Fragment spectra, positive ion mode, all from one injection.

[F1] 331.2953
1. mz 80.9479 abund 1.09
2. mz 120.1021 abund 4.20 C5H14NO2+
3. mz 128.9536 abund 2.85
4. mz 155.1431 abund 2.75
5. mz 212.2010 abund 100.00 C13H26NO+ (loss of C5H13NO2)
6. mz 213.2045 abund 14.66
7. mz 331.2953 abund 13.32 C18H39N2O3+ (precursor)
Which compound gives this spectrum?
[M]+ of C18H39N2O3; best candidate, uncertain: CCCCCCCCCC(=O)NCCC[N+](C)(C)CC(O)CO. Class: Fatty Acyls. Retention 3.6 min.
Candidates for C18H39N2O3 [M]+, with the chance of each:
- CCCCCCCCCC(=O)NCCC[N+](C)(C)CC(O)CO 0.51
- other 0.49

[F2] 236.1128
1. mz 57.0340 abund 8.94 C3H5O+ (loss of C6H13NO5)
2. mz 75.9208 abund 3.45
3. mz 78.9270 abund 3.00
4. mz 86.0965 abund 14.33
5. mz 90.9766 abund 25.76
6. mz 107.0855 abund 3.53
7. mz 126.1279 abund 7.42
8. mz 154.9673 abund 3.66
9. mz 159.0651 abund 100.00 C7H11O4+ (loss of C2H7NO2)
10. mz 160.0684 abund 9.23
11. mz 171.1381 abund 3.74
12. mz 172.9774 abund 7.79
13. mz 196.9053 abund 3.48
14. mz 213.9227 abund 14.25
15. mz 218.1108 abund 4.37
Identity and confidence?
[M+NH4]+ of C9H14O6, probably triacetin, CC(=O)OCC(COC(C)=O)OC(C)=O. Retention 2.9 min.
Candidates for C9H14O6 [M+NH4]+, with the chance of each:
- triacetin, CC(=O)OCC(COC(C)=O)OC(C)=O 0.87
- other 0.13

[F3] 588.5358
1. mz 62.0590 abund 6.13
2. mz 62.0605 abund 20.62 C2H8NO+
3. mz 69.0702 abund 7.15 C5H9+
4. mz 70.0887 abund 5.17
5. mz 73.0041 abund 5.26
6. mz 86.9673 abund 7.12
7. mz 90.8922 abund 5.02
8. mz 91.8882 abund 5.73
9. mz 95.0855 abund 6.33 C7H11+
10. mz 109.1013 abund 7.75 C8H13+
11. mz 125.1679 abund 5.74
12. mz 133.8993 abund 6.35
13. mz 138.9010 abund 5.94
14. mz 284.2594 abund 6.40 C17H34NO2+
15. mz 306.2788 abund 100.00 C20H36NO+
16. mz 307.2828 abund 10.67
17. mz 308.2962 abund 7.45
18. mz 324.2894 abund 18.24 C20H38NO2+
19. mz 419.7711 abund 8.50
Annotation?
Probably Cer 38:4;O2, C38H69NO3, as [M+H]+. Retention 8.0 min.

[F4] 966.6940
1. mz 57.0703 abund 28.27 C4H9+
2. mz 70.9611 abund 4.95
3. mz 71.0858 abund 25.10 C5H11+
4. mz 73.0650 abund 10.55 C4H9O+
5. mz 85.1013 abund 23.78 C6H13+
6. mz 87.0441 abund 18.81 C4H7O2+
7. mz 89.0597 abund 100.00 C4H9O2+
8. mz 91.8896 abund 10.22
9. mz 92.9640 abund 5.26
10. mz 113.1325 abund 6.02 C8H17+
11. mz 117.0909 abund 7.56 C6H13O2+
12. mz 133.0860 abund 48.39 C6H13O3+
13. mz 160.9600 abund 5.76
14. mz 177.1128 abund 5.77 C8H17O4+
15. mz 234.7856 abund 6.48
16. mz 260.1575 abund 6.52
17. mz 610.7848 abund 6.24
18. mz 872.5511 abund 6.61
19. mz 949.3401 abund 6.83
Annotation?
[M+NH4]+ of C47H96O18; a weak lead is CCCCCCCCCCCCCOCCOCCOCCOCCOCCOCCOCCOCCOCCOCCOCCOCCOCCOCCOCCOCCOCCO or something close to it. Retention 5.9 min.
Candidates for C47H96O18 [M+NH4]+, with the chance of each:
- CCCCCCCCCCCCCOCCOCCOCCOCCOCCOCCOCCOCCOCCOCCOCCOCCOCCOCCOCCOCCOCCO 0.28
- CC(C)CCCCCCCCCCOCCOCCOCCOCCOCCOCCOCCOCCOCCOCCOCCOCCOCCOCCOCCOCCOCCO 0.15
- other 0.57

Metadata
Species: Homo sapiens
Acquired on: Q Exactive
Preparation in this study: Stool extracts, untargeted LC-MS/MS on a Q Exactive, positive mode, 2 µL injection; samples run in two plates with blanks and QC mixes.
Clinical group: schizophrenia
Material: stool
Method: positive mode, Q Exactive
Title: Schizophrenia and aging study
Keywords: Metabolomics, Stool, LC/MS
